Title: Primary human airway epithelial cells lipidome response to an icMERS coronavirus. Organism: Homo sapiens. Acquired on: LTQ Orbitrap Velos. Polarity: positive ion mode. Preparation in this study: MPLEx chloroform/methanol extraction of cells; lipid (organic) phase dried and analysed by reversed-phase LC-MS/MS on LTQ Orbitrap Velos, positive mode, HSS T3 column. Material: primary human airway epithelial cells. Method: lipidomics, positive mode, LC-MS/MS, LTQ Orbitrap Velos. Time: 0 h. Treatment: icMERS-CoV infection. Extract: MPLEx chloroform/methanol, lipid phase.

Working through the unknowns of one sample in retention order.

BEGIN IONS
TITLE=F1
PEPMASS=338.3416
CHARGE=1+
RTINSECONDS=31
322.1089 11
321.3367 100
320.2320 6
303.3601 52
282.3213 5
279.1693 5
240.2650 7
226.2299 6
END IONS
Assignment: Ion formula probably C22H44NO+. Estimated probability 0.57.

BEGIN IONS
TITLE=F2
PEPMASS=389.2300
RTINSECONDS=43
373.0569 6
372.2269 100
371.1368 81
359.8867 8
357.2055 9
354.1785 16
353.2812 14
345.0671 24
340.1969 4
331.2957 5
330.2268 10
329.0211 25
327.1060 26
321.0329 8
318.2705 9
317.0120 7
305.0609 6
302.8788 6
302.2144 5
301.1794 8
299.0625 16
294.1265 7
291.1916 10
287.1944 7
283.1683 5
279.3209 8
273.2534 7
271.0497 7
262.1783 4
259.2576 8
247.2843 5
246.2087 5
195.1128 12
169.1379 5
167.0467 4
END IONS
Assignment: [M+Na]+ of C21H34O5; a weak lead is Prostaglandin E2 methyl ester, CCCCCC(O)C=CC1C(O)CC(=O)C1CC=CCCCC(=O)OC or something close to it. Some main peaks are unassigned, so the spectrum may be mixed.

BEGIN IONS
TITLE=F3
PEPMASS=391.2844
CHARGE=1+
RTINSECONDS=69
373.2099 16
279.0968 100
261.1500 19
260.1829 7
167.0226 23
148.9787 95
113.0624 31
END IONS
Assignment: Ion formula probably C24H39O4+. Some main peaks are unassigned, so the spectrum may be mixed.

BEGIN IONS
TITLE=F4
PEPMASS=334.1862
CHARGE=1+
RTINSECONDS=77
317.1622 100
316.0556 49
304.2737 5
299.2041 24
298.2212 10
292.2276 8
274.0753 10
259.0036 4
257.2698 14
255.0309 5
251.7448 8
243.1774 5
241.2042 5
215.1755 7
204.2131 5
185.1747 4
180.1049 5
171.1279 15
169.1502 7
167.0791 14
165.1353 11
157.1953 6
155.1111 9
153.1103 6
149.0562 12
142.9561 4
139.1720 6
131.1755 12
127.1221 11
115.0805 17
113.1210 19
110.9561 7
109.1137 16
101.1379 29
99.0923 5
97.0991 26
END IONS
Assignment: Small ions: 127.1221 C7H15N2+, 99.0923 C5H11N2+.

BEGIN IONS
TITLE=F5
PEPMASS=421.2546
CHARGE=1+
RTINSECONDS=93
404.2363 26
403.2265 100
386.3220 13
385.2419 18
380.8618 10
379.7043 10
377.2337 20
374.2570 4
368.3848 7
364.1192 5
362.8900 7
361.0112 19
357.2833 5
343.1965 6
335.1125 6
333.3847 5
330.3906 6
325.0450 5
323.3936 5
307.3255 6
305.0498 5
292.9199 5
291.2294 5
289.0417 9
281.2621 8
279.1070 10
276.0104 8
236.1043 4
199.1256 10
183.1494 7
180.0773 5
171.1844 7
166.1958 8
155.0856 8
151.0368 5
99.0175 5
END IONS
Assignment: Small ions: 171.1844 C10H23N2+, 155.0856 C12H11+.

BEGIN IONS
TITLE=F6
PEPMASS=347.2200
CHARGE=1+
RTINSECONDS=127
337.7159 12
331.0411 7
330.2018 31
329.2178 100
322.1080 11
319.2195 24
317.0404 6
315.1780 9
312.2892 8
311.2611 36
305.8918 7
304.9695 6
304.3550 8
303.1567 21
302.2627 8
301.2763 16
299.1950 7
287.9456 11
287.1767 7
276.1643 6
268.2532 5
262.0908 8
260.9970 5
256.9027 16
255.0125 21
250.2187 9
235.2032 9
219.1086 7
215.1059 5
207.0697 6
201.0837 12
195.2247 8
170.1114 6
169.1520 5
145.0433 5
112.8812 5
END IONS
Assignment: Ion formula probably C21H31O4+. Some main peaks are unassigned, so the spectrum may be mixed.

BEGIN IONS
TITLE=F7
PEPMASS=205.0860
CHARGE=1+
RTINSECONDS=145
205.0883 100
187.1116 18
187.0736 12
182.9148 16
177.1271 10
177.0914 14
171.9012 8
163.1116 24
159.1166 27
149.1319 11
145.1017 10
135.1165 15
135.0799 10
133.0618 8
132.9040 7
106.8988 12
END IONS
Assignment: Ion formula probably C12H13O3+. This spectrum alone may not be enough to confirm it.

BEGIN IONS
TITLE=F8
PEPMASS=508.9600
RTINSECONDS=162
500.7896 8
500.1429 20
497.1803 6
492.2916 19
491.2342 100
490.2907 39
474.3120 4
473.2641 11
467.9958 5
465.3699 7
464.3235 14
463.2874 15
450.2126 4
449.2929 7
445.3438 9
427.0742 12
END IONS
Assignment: Likely inorganic or metal-containing ion. A better scan would help confirm this. Estimated probability 0.78.

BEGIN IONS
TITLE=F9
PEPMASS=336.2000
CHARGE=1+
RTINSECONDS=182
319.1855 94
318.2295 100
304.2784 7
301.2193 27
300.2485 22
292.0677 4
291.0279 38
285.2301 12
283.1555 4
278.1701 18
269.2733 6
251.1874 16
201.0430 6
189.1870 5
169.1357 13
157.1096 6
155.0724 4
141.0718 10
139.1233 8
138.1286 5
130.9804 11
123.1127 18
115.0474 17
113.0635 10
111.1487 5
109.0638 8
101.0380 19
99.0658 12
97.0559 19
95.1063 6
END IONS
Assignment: Small ions: 139.1233 C8H15N2+, 101.0380 C8H5+, 99.0658 C3H7N4+.

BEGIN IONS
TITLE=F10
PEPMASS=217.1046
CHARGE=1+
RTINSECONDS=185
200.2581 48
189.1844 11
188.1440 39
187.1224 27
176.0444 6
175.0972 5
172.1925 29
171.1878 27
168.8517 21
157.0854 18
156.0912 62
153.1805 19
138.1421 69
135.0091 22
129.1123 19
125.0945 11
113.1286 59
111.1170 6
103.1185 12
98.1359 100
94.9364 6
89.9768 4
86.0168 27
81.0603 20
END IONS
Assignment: Small ions: 129.1123 C5H13N4+.

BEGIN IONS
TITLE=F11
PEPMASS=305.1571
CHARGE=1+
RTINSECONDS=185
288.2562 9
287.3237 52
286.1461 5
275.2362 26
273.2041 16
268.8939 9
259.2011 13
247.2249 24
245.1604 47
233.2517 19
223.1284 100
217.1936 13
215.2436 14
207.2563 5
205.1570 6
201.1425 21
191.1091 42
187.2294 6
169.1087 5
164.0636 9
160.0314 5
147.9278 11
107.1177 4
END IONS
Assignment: Composition C12H26NaO7+; not identified further. This ion alone may not settle the call.

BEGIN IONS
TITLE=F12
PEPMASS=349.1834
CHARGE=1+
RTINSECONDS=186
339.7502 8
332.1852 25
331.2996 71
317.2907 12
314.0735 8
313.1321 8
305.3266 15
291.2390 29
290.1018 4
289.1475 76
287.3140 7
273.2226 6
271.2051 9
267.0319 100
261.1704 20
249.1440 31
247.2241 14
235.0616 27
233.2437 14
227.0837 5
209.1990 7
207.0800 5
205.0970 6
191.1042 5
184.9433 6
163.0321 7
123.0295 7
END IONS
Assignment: Ion formula probably C14H30NaO8+. This ion alone may not settle the call. Some main peaks are unassigned, so the spectrum may be mixed.

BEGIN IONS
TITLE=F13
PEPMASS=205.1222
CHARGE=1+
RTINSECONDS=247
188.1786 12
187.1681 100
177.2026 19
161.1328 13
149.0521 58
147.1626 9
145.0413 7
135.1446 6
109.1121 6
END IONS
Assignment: Mass differences fit CO2 to 161.1328. Small ions: 161.1328 C12H17+.

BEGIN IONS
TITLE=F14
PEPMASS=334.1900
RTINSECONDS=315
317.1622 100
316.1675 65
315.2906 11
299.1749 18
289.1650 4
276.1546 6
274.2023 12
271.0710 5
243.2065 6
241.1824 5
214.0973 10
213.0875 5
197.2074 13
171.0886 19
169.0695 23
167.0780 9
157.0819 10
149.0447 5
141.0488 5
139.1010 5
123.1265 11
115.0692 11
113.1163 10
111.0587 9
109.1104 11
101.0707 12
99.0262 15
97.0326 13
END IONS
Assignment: Mass differences fit NH3 to 317.1622. Small ions: 101.0707 C4H9N2O+.

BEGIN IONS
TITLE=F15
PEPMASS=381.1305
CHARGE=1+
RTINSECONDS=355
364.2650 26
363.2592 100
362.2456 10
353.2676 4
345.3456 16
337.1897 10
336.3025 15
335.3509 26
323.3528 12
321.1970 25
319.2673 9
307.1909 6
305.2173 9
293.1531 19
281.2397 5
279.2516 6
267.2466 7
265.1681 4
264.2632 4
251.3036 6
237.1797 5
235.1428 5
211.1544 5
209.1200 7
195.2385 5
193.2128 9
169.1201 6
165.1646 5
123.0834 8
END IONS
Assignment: Ion formula probably C20H22NaO6+. Some main peaks are unassigned, so the spectrum may be mixed.
